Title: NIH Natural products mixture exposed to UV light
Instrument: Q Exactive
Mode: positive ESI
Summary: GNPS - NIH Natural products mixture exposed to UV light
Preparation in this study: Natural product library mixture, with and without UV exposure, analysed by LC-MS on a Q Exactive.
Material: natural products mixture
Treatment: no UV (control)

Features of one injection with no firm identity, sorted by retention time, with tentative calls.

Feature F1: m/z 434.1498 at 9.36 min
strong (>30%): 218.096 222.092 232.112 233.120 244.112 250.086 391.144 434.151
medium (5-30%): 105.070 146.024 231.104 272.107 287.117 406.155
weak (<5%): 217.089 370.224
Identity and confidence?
Best ion formula, uncertain: C27H20N3O3+. (p = 0.68).
Assigned peaks: m/z 434.151 C27H20N3O3+ (precursor); m/z 406.155 C26H20N3O2+ (loss of CO); m/z 391.144 C26H19N2O2+ (loss of HNCO); m/z 287.117 C19H15N2O+ (loss of C8H5NO2); m/z 272.107 C19H14NO+ (loss of C8H6N2O2); m/z 250.086 C16H12NO2+ (loss of C11H8N2O); m/z 244.112 C18H14N+ (loss of C9H6N2O3); m/z 233.120 C17H15N+•; m/z 232.112 C17H14N+; m/z 231.104 C17H13N+•; m/z 222.092 C15H12NO+; m/z 218.096 C16H12N+; m/z 105.070 C8H9+
Possible structures for C27H21N3O4 [M+H-H2O]+ (probability): Cc1ccc(C2c3[nH]c4ccccc4c3CC3C(=O)N(c4ccccc4C(=O)O)C(=O)N32)cc1: 18%; Cc1cccc(C2c3[nH]c4ccccc4c3CC3C(=O)N(c4ccccc4C(=O)O)C(=O)N32)c1: 6%; Cc1ccccc1C1c2[nH]c3ccccc3c2CC2C(=O)N(c3ccccc3C(=O)O)C(=O)N21: 5%; other: 71%

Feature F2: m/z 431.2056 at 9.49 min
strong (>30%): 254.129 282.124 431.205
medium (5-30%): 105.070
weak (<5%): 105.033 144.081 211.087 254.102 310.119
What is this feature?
Likely CC(C(=O)NC1CCCCC1)N1C(=O)N2CCc3c([nH]c4ccccc34)C2(C)C1=O or a close isomer (C23H28N4O3, [M+Na]+). Likely class: Carboxylic acids and derivatives. This ion alone may not settle the call. (p = 0.73).
Assigned peaks: m/z 431.205 C23H28N4NaO3+ (precursor); m/z 310.119 C17H16N3O3+ (loss of C6H12NNa); m/z 282.124 C16H16N3O2+ (loss of C7H12NNaO); m/z 254.129 C15H16N3O+ (loss of C8H12NNaO2); m/z 144.081 C10H10N+; m/z 105.070 C8H9+; m/z 105.033 C7H5O+

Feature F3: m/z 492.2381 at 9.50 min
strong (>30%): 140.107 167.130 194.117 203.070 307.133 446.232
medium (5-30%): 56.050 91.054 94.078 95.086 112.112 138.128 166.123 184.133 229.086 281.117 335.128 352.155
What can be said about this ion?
Likely Cc1cc(OC(C)C(=O)NCC2CCC(C(=O)O)CC2)c2c(C)c(Cc3ccccc3)c(=O)oc2c1 or a close isomer (C29H33NO6, [M+H]+). Likely class: Coumarins and derivatives. (p = 0.90).
Assigned peaks: m/z 446.232 C28H32NO4+ (loss of CH2O2); m/z 352.155 C21H22NO4+ (loss of C8H12O2); m/z 335.128 C21H19O4+ (loss of C8H15NO2); m/z 307.133 C20H19O3+ (loss of C9H15NO3); m/z 281.117 C18H17O3+; m/z 229.086 C14H13O3+; m/z 203.070 C12H11O3+; m/z 194.117 C11H16NO2+; m/z 184.133 C10H18NO2+; m/z 166.123 C10H16NO+; m/z 140.107 C8H14NO+; m/z 138.128 C9H16N+; m/z 112.112 C7H14N+; m/z 95.086 C7H11+; m/z 91.054 C7H7+; m/z 56.050 C3H6N+
Possible structures for C29H33NO6 [M+H]+ (probability): Cc1c(Cc2ccccc2)c(=O)oc2c(C)c(OC(C)C(=O)NCC3CCC(C(=O)O)CC3)ccc12: 18%; Cc1cc(OC(C)C(=O)NCC2CCC(C(=O)O)CC2)c2c(C)c(Cc3ccccc3)c(=O)oc2c1: 5%; other: 77%

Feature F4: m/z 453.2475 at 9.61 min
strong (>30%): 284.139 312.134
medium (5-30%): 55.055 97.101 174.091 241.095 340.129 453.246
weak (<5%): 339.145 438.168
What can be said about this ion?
[M+H]+ of C25H32N4O4; a weak lead is COc1ccc2[nH]c3c(c2c1)CCN1C(=O)N(C(C)C(=O)NC2CCCCC2C)C(=O)C31C or something close to it. Likely class: Carboxylic acids and derivatives. (p = 0.56).
Assigned peaks: m/z 453.246 C25H33N4O4+ (precursor); m/z 340.129 C18H18N3O4+ (loss of C7H15N); m/z 312.134 C17H18N3O3+ (loss of C8H15NO); m/z 284.139 C16H18N3O2+ (loss of C9H15NO2); m/z 174.091 C11H12NO+; m/z 97.101 C7H13+; m/z 55.055 C4H7+
Possible structures for C25H32N4O4 [M+H]+ (probability): COc1ccc2[nH]c3c(c2c1)CCN1C(=O)N(C(C)C(=O)NC2CCCCC2C)C(=O)C31C: 56%; COc1ccc2[nH]c3c(c2c1)CCN1C(=O)N(C(C)C(=O)NC2CCCCCC2)C(=O)C31C (in silico): 5%; other: 39%

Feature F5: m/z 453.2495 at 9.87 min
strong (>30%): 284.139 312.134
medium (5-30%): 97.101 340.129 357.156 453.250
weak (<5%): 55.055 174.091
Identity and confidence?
[M+H]+ of C25H32N4O4; a weak lead is COc1ccc2[nH]c3c(c2c1)CCN1C(=O)N(C(C)C(=O)NC2CCCCC2C)C(=O)C31C or something close to it. Likely class: Carboxylic acids and derivatives. (p = 0.56).
Assigned peaks: m/z 453.250 C25H33N4O4+ (precursor); m/z 357.156 C18H21N4O4+ (loss of C7H12); m/z 340.129 C18H18N3O4+ (loss of C7H15N); m/z 312.134 C17H18N3O3+ (loss of C8H15NO); m/z 284.139 C16H18N3O2+ (loss of C9H15NO2); m/z 174.091 C11H12NO+; m/z 97.101 C7H13+
Possible structures for C25H32N4O4 [M+H]+ (probability): COc1ccc2[nH]c3c(c2c1)CCN1C(=O)N(C(C)C(=O)NC2CCCCC2C)C(=O)C31C: 56%; COc1ccc2[nH]c3c(c2c1)CCN1C(=O)N(C(C)C(=O)NC2CCCCCC2)C(=O)C31C (in silico): 5%; other: 39%

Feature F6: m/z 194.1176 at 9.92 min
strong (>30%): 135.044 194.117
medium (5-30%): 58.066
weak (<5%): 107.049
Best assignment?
[M]+ of C11H16NO2; a weak lead is (4-carboxyphenyl)methyl-trimethylazanium, C[N+](C)(C)Cc1ccc(C(=O)O)cc1 or something close to it. (p = 0.52).
Assigned peaks: m/z 194.117 C11H16NO2+ (precursor); m/z 135.044 C8H7O2+ (loss of C3H9N); m/z 107.049 C7H7O+ (loss of C4H9NO); m/z 58.066 C3H8N+ (loss of C8H8O2)
Possible structures for C11H16NO2 [M]+ (probability): (4-carboxyphenyl)methyl-trimethylazanium, C[N+](C)(C)Cc1ccc(C(=O)O)cc1: 39%; (3-carboxyphenyl)methyl-trimethylazanium, C[N+](C)(C)Cc1cccc(C(=O)O)c1: 6%; other: 55%

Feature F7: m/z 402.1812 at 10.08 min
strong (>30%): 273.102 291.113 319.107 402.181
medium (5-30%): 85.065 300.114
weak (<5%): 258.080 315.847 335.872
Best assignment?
Likely formula C24H23N3O3 ([M+H]+, ion C24H24N3O3+). Likely class: Harmala alkaloids. (p = 1.00).
Assigned peaks: m/z 402.181 C24H24N3O3+ (precursor); m/z 319.107 C19H15N2O3+ (loss of C5H9N); m/z 291.113 C18H15N2O2+ (loss of C6H9NO); m/z 273.102 C18H13N2O+ (loss of C6H11NO2); m/z 85.065 C5H9O+
Possible structures for C24H23N3O3 [M+H]+ (probability): COc1ccccc1-c1nc(C(=O)NCC2CCCO2)cc2c1[nH]c1ccccc12: 17%; COc1cccc(-c2nc(C(=O)NCC3CCCO3)cc3c2[nH]c2ccccc23)c1: 9%; other: 74%

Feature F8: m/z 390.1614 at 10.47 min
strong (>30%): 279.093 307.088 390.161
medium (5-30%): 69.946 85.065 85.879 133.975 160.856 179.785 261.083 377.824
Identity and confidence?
Likely formula C23H20FN3O2 ([M+H]+, ion C23H21FN3O2+). Likely class: Harmala alkaloids. (p = 0.98).
Assigned peaks: m/z 390.161 C23H21FN3O2+ (precursor); m/z 307.088 C18H12FN2O2+ (loss of C5H9N); m/z 279.093 C17H12FN2O+ (loss of C6H9NO); m/z 261.083 C17H10FN2+ (loss of C6H11NO2); m/z 85.065 C5H9O+
Possible structures for C23H20FN3O2 [M+H]+ (probability): O=C(NCC1CCCO1)c1cc2c([nH]c3ccccc32)c(-c2ccc(F)cc2)n1: 30%; other: 70%

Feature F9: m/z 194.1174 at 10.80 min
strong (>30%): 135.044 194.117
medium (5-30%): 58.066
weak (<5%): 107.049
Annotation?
[M]+ of C11H16NO2; a weak lead is (4-carboxyphenyl)methyl-trimethylazanium, C[N+](C)(C)Cc1ccc(C(=O)O)cc1 or something close to it. (p = 0.52).
Assigned peaks: m/z 194.117 C11H16NO2+ (precursor); m/z 135.044 C8H7O2+ (loss of C3H9N); m/z 107.049 C7H7O+ (loss of C4H9NO); m/z 58.066 C3H8N+ (loss of C8H8O2)
Possible structures for C11H16NO2 [M]+ (probability): (4-carboxyphenyl)methyl-trimethylazanium, C[N+](C)(C)Cc1ccc(C(=O)O)cc1: 39%; (3-carboxyphenyl)methyl-trimethylazanium, C[N+](C)(C)Cc1cccc(C(=O)O)c1: 6%; other: 55%

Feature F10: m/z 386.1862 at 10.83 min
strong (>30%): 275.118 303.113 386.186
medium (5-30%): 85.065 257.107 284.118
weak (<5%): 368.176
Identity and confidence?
[M+H]+ of C24H23N3O2; a weak lead is Cc1ccc(-c2[nH]c(C(=O)NCC3CCCO3)cc3c4ccccc4nc2-3)cc1 or something close to it. Likely class: Harmala alkaloids. (p = 0.52).
Assigned peaks: m/z 386.186 C24H24N3O2+ (precursor); m/z 303.113 C19H15N2O2+ (loss of C5H9N); m/z 284.118 C19H14N3+ (loss of C5H10O2); m/z 275.118 C18H15N2O+ (loss of C6H9NO); m/z 257.107 C18H13N2+ (loss of C6H11NO2); m/z 85.065 C5H9O+
Possible structures for C24H23N3O2 [M+H]+ (probability): Cc1ccc(-c2[nH]c(C(=O)NCC3CCCO3)cc3c4ccccc4nc2-3)cc1: 36%; Cc1ccccc1-c1nc(C(=O)NCC2CCCO2)cc2c1[nH]c1ccccc12: 9%; other: 55%

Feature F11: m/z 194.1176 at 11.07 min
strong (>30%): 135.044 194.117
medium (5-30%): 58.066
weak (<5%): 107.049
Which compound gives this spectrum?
[M]+ of C11H16NO2; a weak lead is (4-carboxyphenyl)methyl-trimethylazanium, C[N+](C)(C)Cc1ccc(C(=O)O)cc1 or something close to it. (p = 0.52).
Assigned peaks: m/z 194.117 C11H16NO2+ (precursor); m/z 135.044 C8H7O2+ (loss of C3H9N); m/z 107.049 C7H7O+ (loss of C4H9NO); m/z 58.066 C3H8N+ (loss of C8H8O2)
Possible structures for C11H16NO2 [M]+ (probability): (4-carboxyphenyl)methyl-trimethylazanium, C[N+](C)(C)Cc1ccc(C(=O)O)cc1: 39%; (3-carboxyphenyl)methyl-trimethylazanium, C[N+](C)(C)Cc1cccc(C(=O)O)c1: 6%; other: 55%

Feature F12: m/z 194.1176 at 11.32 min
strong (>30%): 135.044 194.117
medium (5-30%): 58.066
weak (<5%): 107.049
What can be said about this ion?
[M]+ of C11H16NO2; a weak lead is (4-carboxyphenyl)methyl-trimethylazanium, C[N+](C)(C)Cc1ccc(C(=O)O)cc1 or something close to it. (p = 0.52).
Assigned peaks: m/z 194.117 C11H16NO2+ (precursor); m/z 135.044 C8H7O2+ (loss of C3H9N); m/z 107.049 C7H7O+ (loss of C4H9NO); m/z 58.066 C3H8N+ (loss of C8H8O2)
Possible structures for C11H16NO2 [M]+ (probability): (4-carboxyphenyl)methyl-trimethylazanium, C[N+](C)(C)Cc1ccc(C(=O)O)cc1: 39%; (3-carboxyphenyl)methyl-trimethylazanium, C[N+](C)(C)Cc1cccc(C(=O)O)c1: 6%; other: 55%

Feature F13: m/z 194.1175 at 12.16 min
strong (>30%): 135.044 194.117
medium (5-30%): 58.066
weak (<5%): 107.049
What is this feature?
[M]+ of C11H16NO2; a weak lead is (4-carboxyphenyl)methyl-trimethylazanium, C[N+](C)(C)Cc1ccc(C(=O)O)cc1 or something close to it. (p = 0.52).
Assigned peaks: m/z 194.117 C11H16NO2+ (precursor); m/z 135.044 C8H7O2+ (loss of C3H9N); m/z 107.049 C7H7O+ (loss of C4H9NO); m/z 58.066 C3H8N+ (loss of C8H8O2)
Possible structures for C11H16NO2 [M]+ (probability): (4-carboxyphenyl)methyl-trimethylazanium, C[N+](C)(C)Cc1ccc(C(=O)O)cc1: 35%; (3-carboxyphenyl)methyl-trimethylazanium, C[N+](C)(C)Cc1cccc(C(=O)O)c1: 6%; other: 59%

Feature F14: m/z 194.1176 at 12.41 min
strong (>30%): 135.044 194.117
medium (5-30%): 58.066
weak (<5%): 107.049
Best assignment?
[M]+ of C11H16NO2; a weak lead is (4-carboxyphenyl)methyl-trimethylazanium, C[N+](C)(C)Cc1ccc(C(=O)O)cc1 or something close to it. (p = 0.52).
Assigned peaks: m/z 194.117 C11H16NO2+ (precursor); m/z 135.044 C8H7O2+ (loss of C3H9N); m/z 107.049 C7H7O+ (loss of C4H9NO); m/z 58.066 C3H8N+ (loss of C8H8O2)
Possible structures for C11H16NO2 [M]+ (probability): (4-carboxyphenyl)methyl-trimethylazanium, C[N+](C)(C)Cc1ccc(C(=O)O)cc1: 35%; (3-carboxyphenyl)methyl-trimethylazanium, C[N+](C)(C)Cc1cccc(C(=O)O)c1: 6%; other: 59%

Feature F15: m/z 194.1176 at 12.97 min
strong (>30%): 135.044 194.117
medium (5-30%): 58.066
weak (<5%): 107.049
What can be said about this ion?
[M]+ of C11H16NO2; a weak lead is (4-carboxyphenyl)methyl-trimethylazanium, C[N+](C)(C)Cc1ccc(C(=O)O)cc1 or something close to it. (p = 0.52).
Assigned peaks: m/z 194.117 C11H16NO2+ (precursor); m/z 135.044 C8H7O2+ (loss of C3H9N); m/z 107.049 C7H7O+ (loss of C4H9NO); m/z 58.066 C3H8N+ (loss of C8H8O2)
Possible structures for C11H16NO2 [M]+ (probability): (4-carboxyphenyl)methyl-trimethylazanium, C[N+](C)(C)Cc1ccc(C(=O)O)cc1: 35%; (3-carboxyphenyl)methyl-trimethylazanium, C[N+](C)(C)Cc1cccc(C(=O)O)c1: 6%; other: 59%

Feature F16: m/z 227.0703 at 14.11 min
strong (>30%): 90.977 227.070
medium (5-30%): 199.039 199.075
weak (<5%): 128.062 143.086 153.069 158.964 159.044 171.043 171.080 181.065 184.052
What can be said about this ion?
Ion formula C14H11O3+; adduct and structure open.

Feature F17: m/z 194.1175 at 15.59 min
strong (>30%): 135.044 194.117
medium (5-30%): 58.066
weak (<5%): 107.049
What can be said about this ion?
[M]+ of C11H16NO2; a weak lead is (4-carboxyphenyl)methyl-trimethylazanium, C[N+](C)(C)Cc1ccc(C(=O)O)cc1 or something close to it. (p = 0.52).
Assigned peaks: m/z 194.117 C11H16NO2+ (precursor); m/z 135.044 C8H7O2+ (loss of C3H9N); m/z 107.049 C7H7O+ (loss of C4H9NO); m/z 58.066 C3H8N+ (loss of C8H8O2)
Possible structures for C11H16NO2 [M]+ (probability): (4-carboxyphenyl)methyl-trimethylazanium, C[N+](C)(C)Cc1ccc(C(=O)O)cc1: 35%; (3-carboxyphenyl)methyl-trimethylazanium, C[N+](C)(C)Cc1cccc(C(=O)O)c1: 6%; other: 59%

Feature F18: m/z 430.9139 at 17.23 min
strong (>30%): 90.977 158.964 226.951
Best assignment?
Reads as salt cluster ion (C6H6O12Na7+). (p = 0.84)

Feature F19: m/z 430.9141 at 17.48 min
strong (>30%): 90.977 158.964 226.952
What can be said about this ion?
Reads as salt cluster ion (C6H6O12Na7+). (p = 0.84)

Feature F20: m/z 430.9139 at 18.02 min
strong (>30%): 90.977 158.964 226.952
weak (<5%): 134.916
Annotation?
Reads as salt cluster ion (C6H6O12Na7+). (p = 0.84)

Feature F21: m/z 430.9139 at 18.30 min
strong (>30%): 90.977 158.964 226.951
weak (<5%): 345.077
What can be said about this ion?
Reads as salt cluster ion (C6H6O12Na7+). (p = 0.84)

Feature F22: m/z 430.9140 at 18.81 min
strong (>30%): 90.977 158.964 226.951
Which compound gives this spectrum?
Reads as salt cluster ion (C6H6O12Na7+). (p = 0.84)
